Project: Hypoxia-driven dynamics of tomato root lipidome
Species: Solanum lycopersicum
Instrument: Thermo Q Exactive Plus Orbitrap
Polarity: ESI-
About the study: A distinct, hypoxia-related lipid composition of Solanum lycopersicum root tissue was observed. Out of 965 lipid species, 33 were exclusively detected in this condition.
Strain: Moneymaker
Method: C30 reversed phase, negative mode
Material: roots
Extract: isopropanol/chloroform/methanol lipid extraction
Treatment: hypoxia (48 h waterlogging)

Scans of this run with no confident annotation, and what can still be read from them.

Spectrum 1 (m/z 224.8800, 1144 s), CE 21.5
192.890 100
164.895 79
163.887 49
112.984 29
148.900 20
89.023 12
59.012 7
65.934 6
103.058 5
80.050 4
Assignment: Likely inorganic or metal-containing ion. Estimated probability 0.80.

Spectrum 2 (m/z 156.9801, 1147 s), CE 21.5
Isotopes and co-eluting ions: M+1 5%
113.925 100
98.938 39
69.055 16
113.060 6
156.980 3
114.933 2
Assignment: Likely inorganic or metal-containing ion. Estimated probability 0.80.

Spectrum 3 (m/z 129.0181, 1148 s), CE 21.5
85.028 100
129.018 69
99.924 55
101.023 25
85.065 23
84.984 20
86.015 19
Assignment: Likely inorganic or metal-containing ion. A better scan would help confirm this. Estimated probability 0.78. The spectrum may be mixed.

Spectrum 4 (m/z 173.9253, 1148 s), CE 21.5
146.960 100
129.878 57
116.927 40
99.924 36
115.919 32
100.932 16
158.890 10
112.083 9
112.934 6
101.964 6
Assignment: Likely inorganic or metal-containing ion. Estimated probability 0.80.

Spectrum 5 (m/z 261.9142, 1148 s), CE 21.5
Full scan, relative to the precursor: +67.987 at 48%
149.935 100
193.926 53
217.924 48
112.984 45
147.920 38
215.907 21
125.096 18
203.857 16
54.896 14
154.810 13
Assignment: Likely inorganic or metal-containing ion. Estimated probability 0.80.

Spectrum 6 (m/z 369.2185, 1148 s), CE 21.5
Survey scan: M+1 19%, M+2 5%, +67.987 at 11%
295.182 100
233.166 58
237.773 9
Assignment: Ion formula probably C22H29N2O3-. Estimated probability 0.62.
Peak assignments: 233.166 = C14H21N2O-; 295.182 = C19H23N2O- (loss of C3H6O2)

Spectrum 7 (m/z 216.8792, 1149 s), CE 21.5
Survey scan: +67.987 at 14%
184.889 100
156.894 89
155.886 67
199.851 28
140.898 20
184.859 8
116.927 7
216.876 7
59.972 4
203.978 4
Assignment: Likely inorganic or metal-containing ion. Estimated probability 0.80.

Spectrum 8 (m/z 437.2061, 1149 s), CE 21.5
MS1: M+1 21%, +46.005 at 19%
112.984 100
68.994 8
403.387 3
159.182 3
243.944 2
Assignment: Ion formula probably C23H30N2NaO5-. This ion alone may not settle the call.

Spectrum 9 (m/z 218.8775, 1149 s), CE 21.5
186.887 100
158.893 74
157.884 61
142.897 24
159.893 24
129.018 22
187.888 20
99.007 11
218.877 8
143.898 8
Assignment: Likely inorganic or metal-containing ion. Estimated probability 0.80.

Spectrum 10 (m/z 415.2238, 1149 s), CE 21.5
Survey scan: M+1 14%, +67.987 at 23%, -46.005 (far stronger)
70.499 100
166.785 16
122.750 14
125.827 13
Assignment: Ion formula probably C23H31N2O5-. This ion alone may not settle the call. Some main peaks are unassigned, so the spectrum may be mixed.

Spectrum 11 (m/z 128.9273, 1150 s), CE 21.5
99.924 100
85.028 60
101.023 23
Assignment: Likely inorganic or metal-containing ion. A better scan would help confirm this. Estimated probability 0.78. The spectrum may be mixed.

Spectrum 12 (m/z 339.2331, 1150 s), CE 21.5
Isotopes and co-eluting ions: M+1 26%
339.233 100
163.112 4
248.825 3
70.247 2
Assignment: Likely 2,2`-Methylenebis(6-tert-butyl-p-cresol), Cc1cc(Cc2cc(C)cc(C(C)(C)C)c2O)c(O)c(C(C)(C)C)c1 (C23H32O2, [M-H]-).

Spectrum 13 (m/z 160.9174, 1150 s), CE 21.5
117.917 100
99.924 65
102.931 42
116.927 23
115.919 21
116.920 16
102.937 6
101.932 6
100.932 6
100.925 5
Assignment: Likely inorganic or metal-containing ion. Estimated probability 0.80. The spectrum may be mixed.

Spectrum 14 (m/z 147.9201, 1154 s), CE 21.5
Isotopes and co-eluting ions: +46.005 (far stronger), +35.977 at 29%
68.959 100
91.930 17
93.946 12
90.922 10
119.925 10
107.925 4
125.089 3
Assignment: Likely inorganic or metal-containing ion. Estimated probability 0.80.

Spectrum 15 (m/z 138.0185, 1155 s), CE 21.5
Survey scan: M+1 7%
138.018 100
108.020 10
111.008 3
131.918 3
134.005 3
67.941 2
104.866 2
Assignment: Likely inorganic or metal-containing ion. A better scan would help confirm this. Estimated probability 0.78.

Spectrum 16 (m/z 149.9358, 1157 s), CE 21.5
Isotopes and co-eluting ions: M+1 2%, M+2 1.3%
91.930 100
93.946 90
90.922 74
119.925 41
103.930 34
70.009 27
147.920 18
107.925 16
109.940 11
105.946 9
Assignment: Likely inorganic or metal-containing ion. Estimated probability 0.80.

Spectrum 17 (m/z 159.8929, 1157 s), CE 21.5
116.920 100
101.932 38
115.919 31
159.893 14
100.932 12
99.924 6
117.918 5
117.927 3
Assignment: Likely inorganic or metal-containing ion. Estimated probability 0.80. The spectrum may be mixed.

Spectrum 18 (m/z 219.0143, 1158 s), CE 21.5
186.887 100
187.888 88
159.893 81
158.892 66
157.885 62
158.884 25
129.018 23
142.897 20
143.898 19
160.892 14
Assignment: Likely inorganic or metal-containing ion. Estimated probability 0.80. The spectrum may be mixed.

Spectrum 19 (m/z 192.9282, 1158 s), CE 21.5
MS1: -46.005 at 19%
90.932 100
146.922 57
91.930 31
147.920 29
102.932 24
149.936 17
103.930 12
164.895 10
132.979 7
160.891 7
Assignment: Likely inorganic or metal-containing ion. Estimated probability 0.80.

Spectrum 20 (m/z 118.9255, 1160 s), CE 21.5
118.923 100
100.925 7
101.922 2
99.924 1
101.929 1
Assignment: Likely inorganic or metal-containing ion. Estimated probability 0.80.

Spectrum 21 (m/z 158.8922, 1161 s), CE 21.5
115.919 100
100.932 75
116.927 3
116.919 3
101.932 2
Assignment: Likely inorganic or metal-containing ion. Estimated probability 0.80. The spectrum may be mixed.

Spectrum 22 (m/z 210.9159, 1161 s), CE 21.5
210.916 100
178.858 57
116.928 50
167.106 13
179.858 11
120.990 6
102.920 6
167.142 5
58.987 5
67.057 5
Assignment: Likely inorganic or metal-containing ion. Estimated probability 0.80.

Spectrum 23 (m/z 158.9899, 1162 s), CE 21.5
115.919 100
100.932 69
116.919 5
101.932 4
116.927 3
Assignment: Likely inorganic or metal-containing ion. Estimated probability 0.80. The spectrum may be mixed.

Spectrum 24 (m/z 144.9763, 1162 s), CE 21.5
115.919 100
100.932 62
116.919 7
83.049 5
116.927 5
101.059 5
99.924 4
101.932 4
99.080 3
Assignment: Likely inorganic or metal-containing ion. Estimated probability 0.80. The spectrum may be mixed.

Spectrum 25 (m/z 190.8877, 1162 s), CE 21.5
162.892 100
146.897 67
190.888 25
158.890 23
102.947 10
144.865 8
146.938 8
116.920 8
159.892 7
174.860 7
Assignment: Likely inorganic or metal-containing ion. Estimated probability 0.80.

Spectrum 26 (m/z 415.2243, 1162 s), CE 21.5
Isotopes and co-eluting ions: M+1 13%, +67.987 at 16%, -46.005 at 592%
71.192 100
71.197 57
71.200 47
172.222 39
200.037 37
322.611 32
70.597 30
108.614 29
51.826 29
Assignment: Ion formula probably C23H31N2O5-. This ion alone may not settle the call. Some main peaks are unassigned, so the spectrum may be mixed.

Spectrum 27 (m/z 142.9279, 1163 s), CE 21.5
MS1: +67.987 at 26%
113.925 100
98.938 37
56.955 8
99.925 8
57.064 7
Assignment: Likely inorganic or metal-containing ion. Estimated probability 0.80.

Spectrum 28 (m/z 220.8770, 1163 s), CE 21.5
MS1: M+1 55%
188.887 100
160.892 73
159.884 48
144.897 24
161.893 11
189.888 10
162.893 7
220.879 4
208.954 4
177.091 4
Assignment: Likely inorganic or metal-containing ion. Estimated probability 0.80.

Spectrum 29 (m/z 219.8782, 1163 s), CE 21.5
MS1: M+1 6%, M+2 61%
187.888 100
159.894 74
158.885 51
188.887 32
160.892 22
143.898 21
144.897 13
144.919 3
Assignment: Likely inorganic or metal-containing ion. Estimated probability 0.80.

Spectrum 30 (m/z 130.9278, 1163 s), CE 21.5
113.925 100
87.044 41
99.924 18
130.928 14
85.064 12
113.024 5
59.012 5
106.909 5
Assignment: Likely inorganic or metal-containing ion. Estimated probability 0.80. The spectrum may be mixed.

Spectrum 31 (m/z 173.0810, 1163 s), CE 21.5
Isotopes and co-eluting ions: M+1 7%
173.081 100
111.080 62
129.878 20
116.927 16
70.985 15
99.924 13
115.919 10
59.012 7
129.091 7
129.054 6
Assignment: Likely inorganic or metal-containing ion. A better scan would help confirm this. Estimated probability 0.78.

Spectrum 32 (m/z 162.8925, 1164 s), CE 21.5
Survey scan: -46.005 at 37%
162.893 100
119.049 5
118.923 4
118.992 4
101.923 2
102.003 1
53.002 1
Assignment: Likely inorganic or metal-containing ion. A better scan would help confirm this. Estimated probability 0.78.

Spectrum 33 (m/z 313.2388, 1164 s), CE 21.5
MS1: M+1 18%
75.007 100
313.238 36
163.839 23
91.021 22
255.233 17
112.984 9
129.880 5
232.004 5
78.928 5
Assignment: Ion C18H33O4-, likely [M-H]- of C18H34O4; structure open.

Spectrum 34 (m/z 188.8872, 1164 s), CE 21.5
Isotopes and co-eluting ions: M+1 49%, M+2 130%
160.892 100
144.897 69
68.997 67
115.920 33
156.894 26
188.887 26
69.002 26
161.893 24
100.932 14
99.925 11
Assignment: Likely inorganic or metal-containing ion. Estimated probability 0.80.
